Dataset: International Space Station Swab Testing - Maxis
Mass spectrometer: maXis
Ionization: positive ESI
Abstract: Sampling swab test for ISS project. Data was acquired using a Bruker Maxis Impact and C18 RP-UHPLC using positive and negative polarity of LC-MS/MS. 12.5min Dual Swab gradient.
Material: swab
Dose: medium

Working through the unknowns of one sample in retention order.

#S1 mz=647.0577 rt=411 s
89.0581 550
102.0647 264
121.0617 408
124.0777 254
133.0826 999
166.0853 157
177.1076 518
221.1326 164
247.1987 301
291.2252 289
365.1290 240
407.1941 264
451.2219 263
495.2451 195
By mass alone: 124.0777 C7H10NO+, 102.0647 C3H8N3O+, 89.0581 C4H9O2+. Possible markers: 89.0581 (polyethylene glycol unit). Formula: undetermined. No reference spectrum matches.

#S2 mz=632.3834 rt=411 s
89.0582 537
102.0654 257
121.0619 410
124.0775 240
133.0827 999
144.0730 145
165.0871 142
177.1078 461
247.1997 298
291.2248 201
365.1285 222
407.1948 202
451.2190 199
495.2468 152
By mass alone: 89.0582 C4H9O2+. Possible markers: 89.0582 (polyethylene glycol unit). Formula: undetermined. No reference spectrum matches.

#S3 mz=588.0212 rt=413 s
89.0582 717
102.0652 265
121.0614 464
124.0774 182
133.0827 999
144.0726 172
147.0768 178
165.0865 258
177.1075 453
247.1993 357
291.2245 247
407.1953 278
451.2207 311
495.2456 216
By mass alone: 89.0582 C4H9O2+. Possible markers: 89.0582 (polyethylene glycol unit). Formula: undetermined. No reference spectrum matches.

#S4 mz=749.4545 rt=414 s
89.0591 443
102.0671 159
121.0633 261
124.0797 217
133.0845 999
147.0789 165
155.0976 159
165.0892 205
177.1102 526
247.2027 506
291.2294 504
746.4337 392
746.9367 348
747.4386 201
By mass alone: 89.0591 C4H9O2+. Possible markers: 89.0591 (polyethylene glycol unit). Formula: undetermined. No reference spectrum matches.

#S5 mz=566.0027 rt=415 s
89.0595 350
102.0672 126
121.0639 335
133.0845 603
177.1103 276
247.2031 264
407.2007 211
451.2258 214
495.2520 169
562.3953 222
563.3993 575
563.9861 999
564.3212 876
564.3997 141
By mass alone: 89.0595 C4H9O2+. Possible markers: 89.0595 (polyethylene glycol unit). Formula: undetermined. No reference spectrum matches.

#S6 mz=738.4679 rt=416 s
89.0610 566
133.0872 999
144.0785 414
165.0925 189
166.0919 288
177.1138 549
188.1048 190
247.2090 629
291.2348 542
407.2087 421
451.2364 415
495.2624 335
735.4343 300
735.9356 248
By mass alone: 89.0610 C4H9O2+. Possible markers: 89.0610 (polyethylene glycol unit). Formula: undetermined. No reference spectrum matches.

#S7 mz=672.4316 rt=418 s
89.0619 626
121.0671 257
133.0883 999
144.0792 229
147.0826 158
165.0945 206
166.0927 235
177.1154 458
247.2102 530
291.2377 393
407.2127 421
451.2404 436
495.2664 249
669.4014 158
By mass alone: 89.0619 C4H9O2+. Possible markers: 89.0619 (polyethylene glycol unit). Formula: undetermined. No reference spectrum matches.

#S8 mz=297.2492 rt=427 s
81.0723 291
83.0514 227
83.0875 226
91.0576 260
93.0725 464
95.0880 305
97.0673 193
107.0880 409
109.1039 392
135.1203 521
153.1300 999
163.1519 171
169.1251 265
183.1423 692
By mass alone: 83.0875 C6H11+. Formula: undetermined. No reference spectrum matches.

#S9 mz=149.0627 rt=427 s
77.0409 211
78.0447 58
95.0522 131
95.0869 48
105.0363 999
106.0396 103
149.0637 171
Tentative formulas, best first: C6H13O2S+ 0.40. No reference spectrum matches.

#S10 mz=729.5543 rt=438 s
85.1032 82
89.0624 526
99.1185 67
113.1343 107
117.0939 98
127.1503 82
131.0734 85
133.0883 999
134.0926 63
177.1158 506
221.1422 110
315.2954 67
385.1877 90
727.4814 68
By mass alone: 127.1503 C9H19+, 113.1343 C8H17+, 99.1185 C7H15+, 85.1032 C6H13+. Formula: undetermined. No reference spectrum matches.

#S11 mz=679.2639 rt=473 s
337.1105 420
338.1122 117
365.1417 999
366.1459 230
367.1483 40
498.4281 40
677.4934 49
Tentative formulas, best first: C33H43O15+ 0.24. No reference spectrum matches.

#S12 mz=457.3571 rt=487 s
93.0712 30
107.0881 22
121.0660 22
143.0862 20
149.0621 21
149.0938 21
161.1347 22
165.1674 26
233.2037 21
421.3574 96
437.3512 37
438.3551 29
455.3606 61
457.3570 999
Neutral losses: HF to 437.3512. By mass alone: 93.0712 C7H9+. Formula: undetermined. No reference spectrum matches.

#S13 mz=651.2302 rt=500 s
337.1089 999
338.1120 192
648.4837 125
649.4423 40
Tentative formulas, best first: C31H39O15+ 0.22. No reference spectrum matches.

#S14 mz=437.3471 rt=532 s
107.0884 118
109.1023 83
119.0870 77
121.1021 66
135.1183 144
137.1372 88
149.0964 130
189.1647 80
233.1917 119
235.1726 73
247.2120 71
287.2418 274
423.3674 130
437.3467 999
By mass alone: 135.1183 C10H15+, 121.1021 C9H13+, 109.1023 C8H13+. Formula: undetermined. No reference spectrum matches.

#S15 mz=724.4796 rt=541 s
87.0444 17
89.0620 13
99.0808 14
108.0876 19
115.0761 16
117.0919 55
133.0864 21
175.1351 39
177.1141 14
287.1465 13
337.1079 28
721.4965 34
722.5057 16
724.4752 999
By mass alone: 87.0444 C4H7O2+. Formula: undetermined. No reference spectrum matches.

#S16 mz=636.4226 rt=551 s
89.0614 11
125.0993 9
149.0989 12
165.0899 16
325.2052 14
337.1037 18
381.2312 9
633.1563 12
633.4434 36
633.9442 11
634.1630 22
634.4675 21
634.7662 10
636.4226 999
By mass alone: 89.0614 C4H9O2+. Possible markers: 89.0614 (polyethylene glycol unit). Formula: undetermined. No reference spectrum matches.

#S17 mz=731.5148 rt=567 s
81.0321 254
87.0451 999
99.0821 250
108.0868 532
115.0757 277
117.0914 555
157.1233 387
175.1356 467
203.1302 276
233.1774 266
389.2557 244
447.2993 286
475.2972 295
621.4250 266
By mass alone: 87.0451 C4H7O2+. Formula: undetermined. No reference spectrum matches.

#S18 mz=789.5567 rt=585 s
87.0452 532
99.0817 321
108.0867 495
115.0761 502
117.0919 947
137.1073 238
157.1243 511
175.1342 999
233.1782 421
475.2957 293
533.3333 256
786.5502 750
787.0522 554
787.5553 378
By mass alone: 87.0452 C4H7O2+. Formula: undetermined. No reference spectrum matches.

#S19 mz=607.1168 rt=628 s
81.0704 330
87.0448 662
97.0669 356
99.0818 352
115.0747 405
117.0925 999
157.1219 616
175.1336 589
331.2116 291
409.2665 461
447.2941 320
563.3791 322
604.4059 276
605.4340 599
By mass alone: 97.0669 C6H9O+, 87.0448 C4H7O2+. Formula: undetermined. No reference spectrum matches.

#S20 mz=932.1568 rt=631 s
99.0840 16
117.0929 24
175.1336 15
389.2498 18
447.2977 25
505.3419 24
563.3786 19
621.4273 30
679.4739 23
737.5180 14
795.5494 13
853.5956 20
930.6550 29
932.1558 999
By mass alone: 117.0929 C6H13O2+. Formula: undetermined. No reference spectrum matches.

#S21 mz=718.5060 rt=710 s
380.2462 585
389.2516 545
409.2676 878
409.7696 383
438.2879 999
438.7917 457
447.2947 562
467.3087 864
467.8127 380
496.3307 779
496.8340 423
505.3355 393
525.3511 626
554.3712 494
Tentative formulas, best first: C38H73NO9P+ 0.14. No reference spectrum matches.

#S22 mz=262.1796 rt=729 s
121.0650 114 C8H9O+
124.0874 239
133.0650 113 C9H9O+
135.0801 127 C9H11O+
147.0812 128 C10H11O+
148.0860 138
149.0604 142 C9H9O2+
161.0957 292 C11H13O+
165.1122 206
189.0905 219 C12H13O2+ loss of C4H11N
207.1263 103
220.1657 145
245.1559 174 C16H21O2+ loss of NH3
262.1786 999 precursor
C16H24NO2+; most likely C16H23NO2 as [M+H]+. No structure assigned. Estimated probability 0.82.

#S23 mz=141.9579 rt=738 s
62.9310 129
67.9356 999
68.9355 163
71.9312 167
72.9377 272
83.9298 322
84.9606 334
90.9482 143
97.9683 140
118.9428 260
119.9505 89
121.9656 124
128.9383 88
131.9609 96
Reads as inorganic or metal-containing ion. Estimated probability 0.80.
